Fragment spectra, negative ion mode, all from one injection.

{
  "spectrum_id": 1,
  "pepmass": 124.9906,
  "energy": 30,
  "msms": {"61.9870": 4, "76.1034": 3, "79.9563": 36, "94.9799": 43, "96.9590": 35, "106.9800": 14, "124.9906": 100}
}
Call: Reads as inorganic or metal-containing ion. Confidence 0.80. RT 14.1 min.

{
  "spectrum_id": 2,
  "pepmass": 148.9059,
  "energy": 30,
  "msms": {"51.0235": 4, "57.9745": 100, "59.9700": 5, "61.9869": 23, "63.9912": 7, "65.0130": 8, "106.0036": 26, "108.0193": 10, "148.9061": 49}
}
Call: Reads as inorganic or metal-containing ion. Confidence 0.80. RT 14.2 min.

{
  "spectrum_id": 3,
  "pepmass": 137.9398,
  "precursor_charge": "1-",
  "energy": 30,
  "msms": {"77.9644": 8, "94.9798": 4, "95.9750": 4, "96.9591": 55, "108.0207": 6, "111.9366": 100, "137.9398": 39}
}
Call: Reads as inorganic or metal-containing ion. Confidence 0.80. RT 14.2 min.

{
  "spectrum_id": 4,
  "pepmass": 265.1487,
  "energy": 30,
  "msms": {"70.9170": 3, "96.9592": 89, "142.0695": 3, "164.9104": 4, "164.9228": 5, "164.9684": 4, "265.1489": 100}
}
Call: Ion formula C12H25O4S-; adduct and structure open. A better scan would help confirm this. RT 14.7 min.

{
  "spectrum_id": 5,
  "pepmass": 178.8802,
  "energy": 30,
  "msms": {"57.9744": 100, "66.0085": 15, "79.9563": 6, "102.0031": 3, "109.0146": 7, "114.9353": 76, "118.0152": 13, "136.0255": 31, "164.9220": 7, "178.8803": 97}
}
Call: Reads as inorganic or metal-containing ion. Confidence 0.80. RT 14.8 min.

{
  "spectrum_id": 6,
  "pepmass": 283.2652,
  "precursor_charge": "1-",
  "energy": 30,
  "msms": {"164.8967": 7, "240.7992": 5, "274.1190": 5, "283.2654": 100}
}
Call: Tentative composition C18H35O2-. A better scan would help confirm this. RT 14.9 min.

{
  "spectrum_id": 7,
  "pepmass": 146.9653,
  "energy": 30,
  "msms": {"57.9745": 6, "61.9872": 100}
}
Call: Reads as inorganic or metal-containing ion. A better scan would help confirm this. Confidence 0.77. RT 15.5 min.

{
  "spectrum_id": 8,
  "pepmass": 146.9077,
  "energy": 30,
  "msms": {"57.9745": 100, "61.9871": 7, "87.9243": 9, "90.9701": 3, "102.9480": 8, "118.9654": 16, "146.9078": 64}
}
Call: Reads as inorganic or metal-containing ion. Confidence 0.80. RT 15.5 min.

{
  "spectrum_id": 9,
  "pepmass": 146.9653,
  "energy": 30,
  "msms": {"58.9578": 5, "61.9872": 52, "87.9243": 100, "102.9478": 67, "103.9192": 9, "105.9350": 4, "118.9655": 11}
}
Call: Reads as inorganic or metal-containing ion. Confidence 0.80. The spectrum may be mixed. RT 15.7 min.

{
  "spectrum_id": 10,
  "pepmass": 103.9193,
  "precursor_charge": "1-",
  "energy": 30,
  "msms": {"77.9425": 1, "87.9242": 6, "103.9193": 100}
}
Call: Reads as inorganic or metal-containing ion. A better scan would help confirm this. Confidence 0.78. RT 16.2 min.

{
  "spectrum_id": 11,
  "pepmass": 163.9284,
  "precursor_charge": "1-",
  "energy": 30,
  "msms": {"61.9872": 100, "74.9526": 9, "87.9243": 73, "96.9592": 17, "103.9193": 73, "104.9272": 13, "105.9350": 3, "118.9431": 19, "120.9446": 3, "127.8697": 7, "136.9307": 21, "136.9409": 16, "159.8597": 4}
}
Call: Reads as inorganic or metal-containing ion. Confidence 0.80. The spectrum may be mixed. RT 16.3 min.

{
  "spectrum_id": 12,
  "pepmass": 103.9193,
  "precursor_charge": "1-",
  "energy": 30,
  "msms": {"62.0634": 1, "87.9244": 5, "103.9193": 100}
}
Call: Reads as inorganic or metal-containing ion. A better scan would help confirm this. Confidence 0.78. RT 16.4 min.

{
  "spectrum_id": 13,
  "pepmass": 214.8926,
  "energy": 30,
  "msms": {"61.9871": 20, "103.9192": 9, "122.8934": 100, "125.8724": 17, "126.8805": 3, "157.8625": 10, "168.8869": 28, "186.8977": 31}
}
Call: Reads as inorganic or metal-containing ion. Confidence 0.80. The spectrum may be mixed. RT 16.4 min.

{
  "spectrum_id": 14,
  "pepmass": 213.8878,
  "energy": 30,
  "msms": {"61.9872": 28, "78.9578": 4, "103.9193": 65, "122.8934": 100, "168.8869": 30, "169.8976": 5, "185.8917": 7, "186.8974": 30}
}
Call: Reads as inorganic or metal-containing ion. Confidence 0.80. RT 16.5 min.

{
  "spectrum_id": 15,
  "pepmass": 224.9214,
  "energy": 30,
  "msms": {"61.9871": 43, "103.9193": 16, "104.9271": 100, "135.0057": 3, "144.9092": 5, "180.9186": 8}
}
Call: Reads as inorganic or metal-containing ion. Confidence 0.80. The spectrum may be mixed. RT 17.0 min.

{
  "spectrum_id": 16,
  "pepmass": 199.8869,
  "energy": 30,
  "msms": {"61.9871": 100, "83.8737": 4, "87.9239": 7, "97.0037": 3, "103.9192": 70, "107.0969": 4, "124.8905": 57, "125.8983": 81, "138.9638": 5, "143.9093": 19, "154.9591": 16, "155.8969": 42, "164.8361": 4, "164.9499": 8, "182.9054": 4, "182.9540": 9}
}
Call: Reads as inorganic or metal-containing ion. Confidence 0.80. The spectrum may be mixed. RT 17.1 min.

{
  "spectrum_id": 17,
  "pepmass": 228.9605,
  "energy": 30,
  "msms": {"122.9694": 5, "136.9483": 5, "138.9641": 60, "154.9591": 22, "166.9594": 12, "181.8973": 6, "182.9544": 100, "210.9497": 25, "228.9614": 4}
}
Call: Reads as inorganic or metal-containing ion. Confidence 0.80. RT 17.1 min.

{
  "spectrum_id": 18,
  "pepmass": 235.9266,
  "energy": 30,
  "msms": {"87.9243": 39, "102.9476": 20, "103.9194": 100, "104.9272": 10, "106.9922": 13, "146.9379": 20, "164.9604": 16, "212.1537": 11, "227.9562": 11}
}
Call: Reads as inorganic or metal-containing ion. Confidence 0.80. RT 17.2 min.

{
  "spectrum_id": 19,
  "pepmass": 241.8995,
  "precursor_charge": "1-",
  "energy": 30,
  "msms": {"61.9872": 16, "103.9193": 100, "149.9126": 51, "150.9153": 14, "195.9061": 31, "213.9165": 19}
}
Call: Reads as inorganic or metal-containing ion. Confidence 0.80. RT 17.2 min.

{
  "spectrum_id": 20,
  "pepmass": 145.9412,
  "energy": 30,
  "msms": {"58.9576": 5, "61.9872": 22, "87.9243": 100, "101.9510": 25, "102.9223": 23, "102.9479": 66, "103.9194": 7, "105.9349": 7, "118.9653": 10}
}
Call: Reads as inorganic or metal-containing ion. Confidence 0.80. RT 17.7 min.

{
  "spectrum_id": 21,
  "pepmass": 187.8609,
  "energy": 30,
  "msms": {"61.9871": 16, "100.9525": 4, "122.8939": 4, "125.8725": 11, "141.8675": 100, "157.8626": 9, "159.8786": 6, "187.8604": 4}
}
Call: Reads as inorganic or metal-containing ion. Confidence 0.80. RT 17.8 min.

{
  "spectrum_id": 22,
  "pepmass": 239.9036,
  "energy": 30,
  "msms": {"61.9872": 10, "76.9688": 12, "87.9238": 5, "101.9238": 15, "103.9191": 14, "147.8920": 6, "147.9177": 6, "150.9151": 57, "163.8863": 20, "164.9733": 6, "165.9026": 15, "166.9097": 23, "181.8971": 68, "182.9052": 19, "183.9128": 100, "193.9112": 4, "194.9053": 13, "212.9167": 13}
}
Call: Reads as inorganic or metal-containing ion. Confidence 0.80. RT 17.8 min.

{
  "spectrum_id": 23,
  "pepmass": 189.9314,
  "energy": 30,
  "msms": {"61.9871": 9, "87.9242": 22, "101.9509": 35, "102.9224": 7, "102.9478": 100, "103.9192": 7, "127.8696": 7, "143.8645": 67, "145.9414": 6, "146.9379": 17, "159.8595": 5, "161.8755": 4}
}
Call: Reads as inorganic or metal-containing ion. Confidence 0.80. The spectrum may be mixed. RT 17.8 min.

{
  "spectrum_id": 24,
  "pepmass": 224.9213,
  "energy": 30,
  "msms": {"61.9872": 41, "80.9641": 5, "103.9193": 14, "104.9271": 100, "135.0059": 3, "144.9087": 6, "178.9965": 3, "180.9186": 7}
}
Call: Reads as inorganic or metal-containing ion. Confidence 0.80. The spectrum may be mixed. RT 17.8 min.

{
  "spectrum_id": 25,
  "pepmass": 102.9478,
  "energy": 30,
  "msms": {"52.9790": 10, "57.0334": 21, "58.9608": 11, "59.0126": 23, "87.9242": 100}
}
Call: Reads as inorganic or metal-containing ion. A better scan would help confirm this. Confidence 0.78. RT 17.9 min.

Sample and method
Species: Homo sapiens
Acquired on: Thermo Q Exactive Orbitrap
Sample metadata: strain: 5637 bladder cancer cell line; material: cultured cells; time: 24 h; method: negative mode, reversed phase; sample source: T24 cells; chromatography: Reversed phase; Acquity UPLC HSS T3 (150 x 2.1mm,1.8um)
Project: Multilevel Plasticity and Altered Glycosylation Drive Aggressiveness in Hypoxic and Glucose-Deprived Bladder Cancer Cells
